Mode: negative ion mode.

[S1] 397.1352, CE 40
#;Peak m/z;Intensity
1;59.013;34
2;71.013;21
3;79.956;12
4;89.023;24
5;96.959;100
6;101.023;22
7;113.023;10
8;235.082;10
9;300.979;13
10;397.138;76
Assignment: The ion is C15H25O12-. The spectrum may be mixed. Retention 519 s.

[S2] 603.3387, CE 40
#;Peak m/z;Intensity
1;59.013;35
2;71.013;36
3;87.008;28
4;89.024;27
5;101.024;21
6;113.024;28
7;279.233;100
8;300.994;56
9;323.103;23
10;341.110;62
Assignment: Tentative composition C30H51O12-. This ion alone may not settle the call. Retention 520 s.

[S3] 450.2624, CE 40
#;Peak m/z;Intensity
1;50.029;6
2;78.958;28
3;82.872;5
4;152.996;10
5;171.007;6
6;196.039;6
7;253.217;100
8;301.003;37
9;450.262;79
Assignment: Tentative composition C21H41NO7P-. A better scan would help confirm this. Retention 520 s.

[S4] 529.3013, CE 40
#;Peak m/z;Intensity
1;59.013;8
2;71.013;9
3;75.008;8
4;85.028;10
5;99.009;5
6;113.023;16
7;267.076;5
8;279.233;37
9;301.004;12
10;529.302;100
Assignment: Not annotated. Retention 521 s.

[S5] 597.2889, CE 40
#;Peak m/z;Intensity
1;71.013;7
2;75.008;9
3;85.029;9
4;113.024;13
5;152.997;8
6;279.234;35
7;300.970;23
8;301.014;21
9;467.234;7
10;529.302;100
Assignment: Tentative composition C28H46NaO12-. This ion alone may not settle the call. Retention 521 s.

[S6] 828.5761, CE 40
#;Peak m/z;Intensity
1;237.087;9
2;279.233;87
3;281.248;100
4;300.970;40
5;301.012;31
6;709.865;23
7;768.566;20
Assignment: The ion is C45H83NO10P-. Retention 522 s.

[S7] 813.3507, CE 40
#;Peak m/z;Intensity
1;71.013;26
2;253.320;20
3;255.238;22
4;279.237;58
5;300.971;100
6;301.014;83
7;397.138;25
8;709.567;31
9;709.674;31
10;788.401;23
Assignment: No annotation. Retention 522 s.

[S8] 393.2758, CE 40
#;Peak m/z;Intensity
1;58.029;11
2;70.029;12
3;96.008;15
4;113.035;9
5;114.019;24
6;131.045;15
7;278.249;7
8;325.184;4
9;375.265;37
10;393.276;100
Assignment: Unknown. Retention 523 s.

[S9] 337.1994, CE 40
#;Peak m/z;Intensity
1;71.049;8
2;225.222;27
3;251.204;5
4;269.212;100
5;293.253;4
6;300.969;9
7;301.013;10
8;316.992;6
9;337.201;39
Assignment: Tentative composition C17H30NaO5-. This ion alone may not settle the call. Retention 523 s.

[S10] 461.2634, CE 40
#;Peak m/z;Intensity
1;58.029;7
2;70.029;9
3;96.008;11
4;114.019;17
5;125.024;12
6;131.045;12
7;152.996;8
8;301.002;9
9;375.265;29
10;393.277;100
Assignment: Tentative composition C23H38N2NaO6-. This ion alone may not settle the call. Retention 523 s.

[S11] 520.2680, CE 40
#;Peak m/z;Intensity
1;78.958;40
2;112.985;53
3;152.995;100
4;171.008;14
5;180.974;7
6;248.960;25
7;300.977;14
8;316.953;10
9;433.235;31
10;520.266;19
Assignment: The ion is C24H43NO9P-. A better scan would help confirm this. The spectrum may be mixed. Retention 523 s.

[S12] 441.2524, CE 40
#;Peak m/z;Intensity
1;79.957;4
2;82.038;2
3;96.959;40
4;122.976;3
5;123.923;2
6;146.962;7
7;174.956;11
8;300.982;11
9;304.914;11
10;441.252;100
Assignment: Fragments: 122.976 C2H3O4S-, 96.959 HO4S-. Tentative composition C20H41O8S-. Likely class: Organic sulfuric acids and derivatives. Retention 524 s.

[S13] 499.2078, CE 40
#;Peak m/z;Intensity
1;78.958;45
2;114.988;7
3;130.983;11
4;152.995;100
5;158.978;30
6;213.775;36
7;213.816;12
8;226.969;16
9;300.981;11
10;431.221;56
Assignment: Tentative composition C22H37NaO9P-. This ion alone may not settle the call. Retention 524 s.

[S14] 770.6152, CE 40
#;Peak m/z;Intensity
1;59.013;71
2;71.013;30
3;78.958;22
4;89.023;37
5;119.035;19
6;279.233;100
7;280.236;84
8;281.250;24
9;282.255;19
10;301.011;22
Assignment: Assigned ions: 119.035 C4H7O4-, 89.023 C3H5O3-, 71.013 C3H3O2-, 59.013 C2H3O2-. Tentative composition C44H84NO9-. The spectrum may be mixed. Retention 524 s.

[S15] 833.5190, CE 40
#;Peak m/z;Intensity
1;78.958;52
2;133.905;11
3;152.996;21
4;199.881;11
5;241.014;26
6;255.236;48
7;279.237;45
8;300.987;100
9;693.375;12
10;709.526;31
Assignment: The ion is C43H78O13P-. Retention 525 s.

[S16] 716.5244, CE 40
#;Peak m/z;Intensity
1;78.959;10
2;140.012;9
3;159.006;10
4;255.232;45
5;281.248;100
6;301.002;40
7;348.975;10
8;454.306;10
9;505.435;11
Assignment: The ion is C39H75NO8P-. Retention 525 s.

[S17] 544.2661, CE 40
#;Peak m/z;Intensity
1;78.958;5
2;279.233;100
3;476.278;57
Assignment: The ion is C24H44NNaO9P-. This ion alone may not settle the call. Retention 525 s.

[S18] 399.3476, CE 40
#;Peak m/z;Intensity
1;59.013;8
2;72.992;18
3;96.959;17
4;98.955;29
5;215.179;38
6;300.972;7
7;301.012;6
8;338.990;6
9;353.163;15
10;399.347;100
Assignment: No annotation. The spectrum may be mixed. Retention 525 s.

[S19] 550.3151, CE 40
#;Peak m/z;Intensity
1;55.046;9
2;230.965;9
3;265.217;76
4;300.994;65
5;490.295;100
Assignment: The ion is C26H49NO9P-. A better scan would help confirm this. Retention 526 s.

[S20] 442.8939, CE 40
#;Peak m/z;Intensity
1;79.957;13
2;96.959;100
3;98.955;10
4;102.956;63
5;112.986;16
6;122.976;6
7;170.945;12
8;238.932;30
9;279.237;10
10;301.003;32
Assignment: Reads as inorganic or metal-containing ion. The spectrum may be mixed. Retention 527 s.

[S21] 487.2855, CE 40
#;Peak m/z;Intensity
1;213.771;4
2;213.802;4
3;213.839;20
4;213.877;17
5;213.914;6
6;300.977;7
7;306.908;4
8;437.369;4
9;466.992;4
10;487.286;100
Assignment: Tentative composition C22H45O9S-. The selected precursor is its M+2 isotope peak. Retention 527 s.

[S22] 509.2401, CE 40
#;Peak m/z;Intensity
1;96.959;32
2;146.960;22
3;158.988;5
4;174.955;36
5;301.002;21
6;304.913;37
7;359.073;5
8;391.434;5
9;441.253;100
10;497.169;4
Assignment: Tentative composition C21H42NaO10S-. This ion alone may not settle the call. Retention 528 s.

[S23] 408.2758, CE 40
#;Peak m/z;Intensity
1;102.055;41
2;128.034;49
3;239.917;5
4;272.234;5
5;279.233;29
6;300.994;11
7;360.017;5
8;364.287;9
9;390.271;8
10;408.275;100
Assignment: No annotation. Retention 528 s.

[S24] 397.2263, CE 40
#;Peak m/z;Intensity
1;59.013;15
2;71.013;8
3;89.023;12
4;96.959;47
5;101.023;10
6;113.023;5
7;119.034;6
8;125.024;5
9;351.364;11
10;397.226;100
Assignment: No annotation. The spectrum may be mixed. Retention 528 s.

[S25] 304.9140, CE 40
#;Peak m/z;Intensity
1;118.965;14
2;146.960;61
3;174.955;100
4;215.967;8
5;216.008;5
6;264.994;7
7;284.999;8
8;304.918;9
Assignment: Reads as inorganic or metal-containing ion. Retention 528 s.

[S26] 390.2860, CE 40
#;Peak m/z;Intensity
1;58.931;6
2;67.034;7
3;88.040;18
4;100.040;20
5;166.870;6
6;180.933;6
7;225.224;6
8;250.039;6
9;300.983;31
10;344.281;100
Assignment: The ion is C20H40NO6-. This ion alone may not settle the call. Retention 529 s.

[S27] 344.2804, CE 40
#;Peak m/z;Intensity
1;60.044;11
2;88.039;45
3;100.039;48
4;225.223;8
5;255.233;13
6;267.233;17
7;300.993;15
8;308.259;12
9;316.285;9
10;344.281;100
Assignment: No annotation. Retention 529 s.

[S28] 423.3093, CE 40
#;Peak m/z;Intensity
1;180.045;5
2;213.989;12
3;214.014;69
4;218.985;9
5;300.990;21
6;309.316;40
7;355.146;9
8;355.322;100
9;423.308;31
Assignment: Tentative composition C23H44NaO5-. This ion alone may not settle the call. Retention 531 s.

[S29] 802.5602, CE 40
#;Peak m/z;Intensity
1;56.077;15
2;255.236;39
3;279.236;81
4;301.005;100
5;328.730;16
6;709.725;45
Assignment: The ion is C43H81NO10P-. Retention 532 s.

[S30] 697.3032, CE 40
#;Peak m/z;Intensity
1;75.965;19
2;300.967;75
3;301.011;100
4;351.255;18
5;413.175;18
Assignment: Not annotated. Retention 532 s.

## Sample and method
Species: Triticum aestivum
MS platform: Thermo Q Exactive HF-X Orbitrap
Preparation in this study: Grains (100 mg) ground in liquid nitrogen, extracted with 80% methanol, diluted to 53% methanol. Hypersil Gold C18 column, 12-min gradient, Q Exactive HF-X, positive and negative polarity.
Sample metadata: extract: 80% methanol; strain: Zhengmai 7698; method: negative polarity, C18; material: grain; cultivar: ZM7698
Study: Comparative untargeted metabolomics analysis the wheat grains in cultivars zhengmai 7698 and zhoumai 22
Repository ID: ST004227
